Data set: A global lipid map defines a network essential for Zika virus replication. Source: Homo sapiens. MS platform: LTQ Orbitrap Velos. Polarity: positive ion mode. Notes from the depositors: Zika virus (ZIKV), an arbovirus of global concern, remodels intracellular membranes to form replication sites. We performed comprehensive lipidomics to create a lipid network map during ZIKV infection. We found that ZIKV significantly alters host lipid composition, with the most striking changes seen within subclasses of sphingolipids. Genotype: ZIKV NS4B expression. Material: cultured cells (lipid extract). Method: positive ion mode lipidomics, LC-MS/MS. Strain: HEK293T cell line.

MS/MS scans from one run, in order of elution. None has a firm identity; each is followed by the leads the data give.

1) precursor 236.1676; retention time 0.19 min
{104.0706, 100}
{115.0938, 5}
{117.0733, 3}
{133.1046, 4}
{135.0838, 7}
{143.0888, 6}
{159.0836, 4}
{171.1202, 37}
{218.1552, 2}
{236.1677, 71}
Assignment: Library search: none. Ranked ion formulas (unconfirmed): C11H26NO2S+, score 0.90. If right, neutral C11H25NO2S, [M+H]+. If C11H26NO2S+: fragments: 171.1202 C10H19S+, 159.0836 C8H15OS+, 143.0888 C8H15S+, 135.0838 C6H15OS+, 133.1046 C7H17S+, 104.0706 C4H10NO2+.

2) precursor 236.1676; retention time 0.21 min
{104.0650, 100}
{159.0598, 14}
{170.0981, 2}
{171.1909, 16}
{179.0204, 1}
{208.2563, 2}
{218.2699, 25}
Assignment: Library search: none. Ranked ion formulas (unconfirmed): C11H26NO2S+, score 0.17.

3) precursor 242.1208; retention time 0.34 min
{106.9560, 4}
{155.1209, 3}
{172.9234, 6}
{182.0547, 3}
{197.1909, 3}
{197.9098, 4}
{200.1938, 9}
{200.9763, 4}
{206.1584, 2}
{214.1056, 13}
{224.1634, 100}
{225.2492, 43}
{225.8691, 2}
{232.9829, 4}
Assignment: Tentative composition C12H20NO2S+. A better scan would help confirm this. Much of the strong signal is not assigned to this ion.

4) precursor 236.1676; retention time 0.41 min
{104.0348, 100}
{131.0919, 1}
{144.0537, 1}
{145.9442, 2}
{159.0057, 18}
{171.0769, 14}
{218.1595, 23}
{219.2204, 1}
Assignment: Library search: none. No confident formula.

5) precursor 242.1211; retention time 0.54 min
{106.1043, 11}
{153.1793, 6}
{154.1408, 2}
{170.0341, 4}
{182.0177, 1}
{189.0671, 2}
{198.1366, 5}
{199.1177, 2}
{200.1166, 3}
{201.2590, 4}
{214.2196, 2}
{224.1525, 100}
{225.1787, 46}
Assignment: Tentative composition C12H20NO2S+. A better scan would help confirm this. Much of the strong signal is not assigned to this ion.

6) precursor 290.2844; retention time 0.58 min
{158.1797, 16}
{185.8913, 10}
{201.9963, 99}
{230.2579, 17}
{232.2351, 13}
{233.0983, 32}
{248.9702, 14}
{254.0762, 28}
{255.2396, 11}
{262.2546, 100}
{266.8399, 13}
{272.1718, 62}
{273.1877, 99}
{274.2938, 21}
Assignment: Tentative composition C20H36N+. Much of the strong signal is not assigned to this ion.

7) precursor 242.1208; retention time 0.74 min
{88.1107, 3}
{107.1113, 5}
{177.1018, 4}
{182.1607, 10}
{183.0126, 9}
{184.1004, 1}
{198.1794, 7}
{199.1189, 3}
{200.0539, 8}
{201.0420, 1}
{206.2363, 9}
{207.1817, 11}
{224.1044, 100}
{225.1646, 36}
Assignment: Tentative composition C12H20NO2S+. A better scan would help confirm this. Much of the strong signal is not assigned to this ion.

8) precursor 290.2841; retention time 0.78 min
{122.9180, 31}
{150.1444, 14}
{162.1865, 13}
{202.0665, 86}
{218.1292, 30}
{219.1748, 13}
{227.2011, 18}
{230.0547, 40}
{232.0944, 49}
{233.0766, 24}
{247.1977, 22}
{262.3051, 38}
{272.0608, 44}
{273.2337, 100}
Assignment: Tentative composition C20H36N+. Much of the strong signal is not assigned to this ion.

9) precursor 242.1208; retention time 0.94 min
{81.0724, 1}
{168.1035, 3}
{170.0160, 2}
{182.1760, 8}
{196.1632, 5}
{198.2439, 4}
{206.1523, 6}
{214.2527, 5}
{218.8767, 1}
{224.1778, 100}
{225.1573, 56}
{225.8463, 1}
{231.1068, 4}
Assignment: Tentative composition C12H20NO2S+. A better scan would help confirm this. Much of the strong signal is not assigned to this ion.

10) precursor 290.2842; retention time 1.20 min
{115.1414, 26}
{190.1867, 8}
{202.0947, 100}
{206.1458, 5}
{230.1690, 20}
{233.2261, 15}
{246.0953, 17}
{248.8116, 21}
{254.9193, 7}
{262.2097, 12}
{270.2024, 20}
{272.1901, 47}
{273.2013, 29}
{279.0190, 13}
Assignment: Tentative composition C20H36N+. A better scan would help confirm this. Much of the strong signal is not assigned to this ion.

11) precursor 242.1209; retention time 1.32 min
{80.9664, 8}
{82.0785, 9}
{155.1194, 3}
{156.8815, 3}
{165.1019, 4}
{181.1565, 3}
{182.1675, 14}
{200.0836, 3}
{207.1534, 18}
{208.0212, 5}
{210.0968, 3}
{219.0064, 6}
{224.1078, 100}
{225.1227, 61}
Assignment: Tentative composition C12H20NO2S+. A better scan would help confirm this.

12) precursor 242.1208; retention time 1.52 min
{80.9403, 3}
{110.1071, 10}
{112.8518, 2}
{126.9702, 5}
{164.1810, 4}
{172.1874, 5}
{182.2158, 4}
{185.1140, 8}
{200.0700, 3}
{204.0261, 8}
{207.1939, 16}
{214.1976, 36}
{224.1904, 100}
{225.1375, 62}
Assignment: Tentative composition C12H20NO2S+. A better scan would help confirm this. Much of the strong signal is not assigned to this ion.

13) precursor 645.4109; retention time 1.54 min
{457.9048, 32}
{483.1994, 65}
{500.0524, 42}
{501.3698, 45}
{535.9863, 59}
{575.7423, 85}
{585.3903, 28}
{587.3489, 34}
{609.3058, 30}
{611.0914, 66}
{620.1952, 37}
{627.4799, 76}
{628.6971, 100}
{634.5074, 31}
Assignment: Ion formula C36H57N2O8+; adduct and structure open. Another ion of the same compound would help confirm this. Much of the strong signal is not assigned to this ion.

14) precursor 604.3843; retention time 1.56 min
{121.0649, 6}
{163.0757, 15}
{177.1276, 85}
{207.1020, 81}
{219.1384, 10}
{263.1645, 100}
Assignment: [M+NH4]+ of C34H50O8, probably Cc1cc(CCC(=O)OCCOCCOCCOC(=O)CCc2cc(C)c(O)c(C(C)(C)C)c2)cc(C(C)(C)C)c1O. (p = 0.83).
Peak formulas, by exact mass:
- 263.1645 C16H23O3+
- 219.1384 C14H19O2+
- 207.1020 C12H15O3+
- 177.1276 C12H17O+
- 163.0757 C10H11O2+
- 121.0649 C8H9O+
Ranked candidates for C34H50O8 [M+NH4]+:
- Cc1cc(CCC(=O)OCCOCCOCCOC(=O)CCc2cc(C)c(O)c(C(C)(C)C)c2)cc(C(C)(C)C)c1O (0.83)
- other (0.17)

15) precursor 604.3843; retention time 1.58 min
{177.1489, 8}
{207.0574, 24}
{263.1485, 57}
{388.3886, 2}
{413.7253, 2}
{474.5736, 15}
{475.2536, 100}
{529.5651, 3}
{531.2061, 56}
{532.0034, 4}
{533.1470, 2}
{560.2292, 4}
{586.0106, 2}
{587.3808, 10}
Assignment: Ion formula C34H54NO8+; adduct and structure open. A better scan would help confirm this.

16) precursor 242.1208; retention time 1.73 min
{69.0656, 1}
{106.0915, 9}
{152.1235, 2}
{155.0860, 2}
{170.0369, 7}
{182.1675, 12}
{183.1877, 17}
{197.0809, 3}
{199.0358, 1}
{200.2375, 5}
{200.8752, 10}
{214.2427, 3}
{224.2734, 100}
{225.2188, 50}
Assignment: Tentative composition C12H20NO2S+. A better scan would help confirm this. Much of the strong signal is not assigned to this ion.

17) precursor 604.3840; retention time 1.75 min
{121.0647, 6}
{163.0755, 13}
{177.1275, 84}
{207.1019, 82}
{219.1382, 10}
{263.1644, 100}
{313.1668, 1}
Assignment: [M+NH4]+ of C34H50O8, probably Cc1cc(CCC(=O)OCCOCCOCCOC(=O)CCc2cc(C)c(O)c(C(C)(C)C)c2)cc(C(C)(C)C)c1O. (p = 0.83).
Peak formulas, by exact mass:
- 263.1644 C16H23O3+
- 219.1382 C14H19O2+
- 207.1019 C12H15O3+
- 177.1275 C12H17O+
- 163.0755 C10H11O2+
- 121.0647 C8H9O+
Ranked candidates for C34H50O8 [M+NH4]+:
- Cc1cc(CCC(=O)OCCOCCOCCOC(=O)CCc2cc(C)c(O)c(C(C)(C)C)c2)cc(C(C)(C)C)c1O (0.83)
- other (0.17)

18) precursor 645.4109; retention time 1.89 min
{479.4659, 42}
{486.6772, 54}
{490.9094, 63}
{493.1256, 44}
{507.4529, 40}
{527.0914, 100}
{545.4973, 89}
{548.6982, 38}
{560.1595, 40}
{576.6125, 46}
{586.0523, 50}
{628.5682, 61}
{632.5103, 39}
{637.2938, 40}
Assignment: Ion formula C36H57N2O8+; adduct and structure open. Another ion of the same compound would help confirm this. Much of the strong signal is not assigned to this ion.

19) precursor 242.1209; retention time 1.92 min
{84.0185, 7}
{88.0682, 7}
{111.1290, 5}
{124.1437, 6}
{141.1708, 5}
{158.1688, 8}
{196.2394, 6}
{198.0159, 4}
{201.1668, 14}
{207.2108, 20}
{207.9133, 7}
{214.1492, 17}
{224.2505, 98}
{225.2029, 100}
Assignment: Tentative composition C12H20NO2S+. A better scan would help confirm this. Much of the strong signal is not assigned to this ion.

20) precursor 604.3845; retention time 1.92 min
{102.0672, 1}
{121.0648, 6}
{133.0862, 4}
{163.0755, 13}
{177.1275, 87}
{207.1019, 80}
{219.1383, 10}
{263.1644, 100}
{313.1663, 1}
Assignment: [M+NH4]+ of C34H50O8, probably Cc1cc(CCC(=O)OCCOCCOCCOC(=O)CCc2cc(C)c(O)c(C(C)(C)C)c2)cc(C(C)(C)C)c1O. Likely class: Benzene and substituted derivatives. (p = 0.83).
Peak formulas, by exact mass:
- 263.1644 C16H23O3+
- 219.1383 C14H19O2+
- 207.1019 C12H15O3+
- 177.1275 C12H17O+
- 163.0755 C10H11O2+
- 121.0648 C8H9O+
Ranked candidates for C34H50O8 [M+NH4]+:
- Cc1cc(CCC(=O)OCCOCCOCCOC(=O)CCc2cc(C)c(O)c(C(C)(C)C)c2)cc(C(C)(C)C)c1O (0.83)
- other (0.17)

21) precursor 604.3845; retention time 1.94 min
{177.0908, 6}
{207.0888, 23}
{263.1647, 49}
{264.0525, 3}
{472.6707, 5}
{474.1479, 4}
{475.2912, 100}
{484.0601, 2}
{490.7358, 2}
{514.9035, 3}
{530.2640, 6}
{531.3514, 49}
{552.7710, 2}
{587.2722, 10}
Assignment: Tentative composition C34H54NO8+.

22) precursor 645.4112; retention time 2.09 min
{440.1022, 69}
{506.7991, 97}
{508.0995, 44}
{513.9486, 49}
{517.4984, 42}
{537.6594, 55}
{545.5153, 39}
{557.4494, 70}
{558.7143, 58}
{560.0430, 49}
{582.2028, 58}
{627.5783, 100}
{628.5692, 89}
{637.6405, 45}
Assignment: Ion formula C36H57N2O8+; adduct and structure open. Another ion of the same compound would help confirm this. Much of the strong signal is not assigned to this ion.

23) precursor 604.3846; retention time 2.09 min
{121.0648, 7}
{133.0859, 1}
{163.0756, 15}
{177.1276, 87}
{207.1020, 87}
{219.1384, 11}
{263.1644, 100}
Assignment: [M+NH4]+ of C34H50O8, probably Cc1cc(CCC(=O)OCCOCCOCCOC(=O)CCc2cc(C)c(O)c(C(C)(C)C)c2)cc(C(C)(C)C)c1O. Likely class: Benzene and substituted derivatives. (p = 0.83).
Peak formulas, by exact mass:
- 263.1644 C16H23O3+
- 219.1384 C14H19O2+
- 207.1020 C12H15O3+
- 177.1276 C12H17O+
- 163.0756 C10H11O2+
- 121.0648 C8H9O+
Ranked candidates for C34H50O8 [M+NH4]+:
- Cc1cc(CCC(=O)OCCOCCOCCOC(=O)CCc2cc(C)c(O)c(C(C)(C)C)c2)cc(C(C)(C)C)c1O (0.83)
- other (0.17)

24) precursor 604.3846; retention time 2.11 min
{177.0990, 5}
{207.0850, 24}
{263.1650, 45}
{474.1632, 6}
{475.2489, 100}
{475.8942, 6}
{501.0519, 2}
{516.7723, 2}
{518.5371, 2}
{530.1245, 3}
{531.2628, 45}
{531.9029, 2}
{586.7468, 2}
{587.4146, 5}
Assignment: Ion formula C34H54NO8+; adduct and structure open. A better scan would help confirm this. Much of the strong signal is not assigned to this ion.

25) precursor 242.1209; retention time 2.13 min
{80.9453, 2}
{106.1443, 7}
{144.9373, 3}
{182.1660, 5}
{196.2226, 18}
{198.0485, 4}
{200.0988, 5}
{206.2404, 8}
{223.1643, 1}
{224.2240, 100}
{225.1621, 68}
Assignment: Tentative composition C12H20NO2S+. A better scan would help confirm this. Much of the strong signal is not assigned to this ion.

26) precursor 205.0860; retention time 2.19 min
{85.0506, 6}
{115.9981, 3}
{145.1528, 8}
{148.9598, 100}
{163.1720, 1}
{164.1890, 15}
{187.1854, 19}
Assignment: Likely inorganic or metal-containing ion. A better scan would help confirm this. (p = 0.72)

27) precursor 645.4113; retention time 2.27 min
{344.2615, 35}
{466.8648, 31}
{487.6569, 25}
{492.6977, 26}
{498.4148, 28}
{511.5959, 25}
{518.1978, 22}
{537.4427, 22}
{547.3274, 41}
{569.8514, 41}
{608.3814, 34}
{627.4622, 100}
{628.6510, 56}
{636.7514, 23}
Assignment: Ion formula C36H57N2O8+; adduct and structure open. Another ion of the same compound would help confirm this. Much of the strong signal is not assigned to this ion.

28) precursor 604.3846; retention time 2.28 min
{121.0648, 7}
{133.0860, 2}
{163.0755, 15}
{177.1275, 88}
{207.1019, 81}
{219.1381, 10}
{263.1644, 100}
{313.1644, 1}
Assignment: [M+NH4]+ of C34H50O8, probably Cc1cc(CCC(=O)OCCOCCOCCOC(=O)CCc2cc(C)c(O)c(C(C)(C)C)c2)cc(C(C)(C)C)c1O. Likely class: Benzene and substituted derivatives. (p = 0.83).
Peak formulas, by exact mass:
- 263.1644 C16H23O3+
- 219.1381 C14H19O2+
- 207.1019 C12H15O3+
- 177.1275 C12H17O+
- 163.0755 C10H11O2+
- 121.0648 C8H9O+
Ranked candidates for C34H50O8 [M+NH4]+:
- Cc1cc(CCC(=O)OCCOCCOCCOC(=O)CCc2cc(C)c(O)c(C(C)(C)C)c2)cc(C(C)(C)C)c1O (0.83)
- other (0.17)

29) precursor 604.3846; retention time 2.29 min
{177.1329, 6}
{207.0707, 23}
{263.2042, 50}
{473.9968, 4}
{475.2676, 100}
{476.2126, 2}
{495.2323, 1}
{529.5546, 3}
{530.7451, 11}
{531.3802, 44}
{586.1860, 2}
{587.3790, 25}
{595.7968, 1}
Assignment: Ion formula C34H54NO8+; adduct and structure open. A better scan would help confirm this.
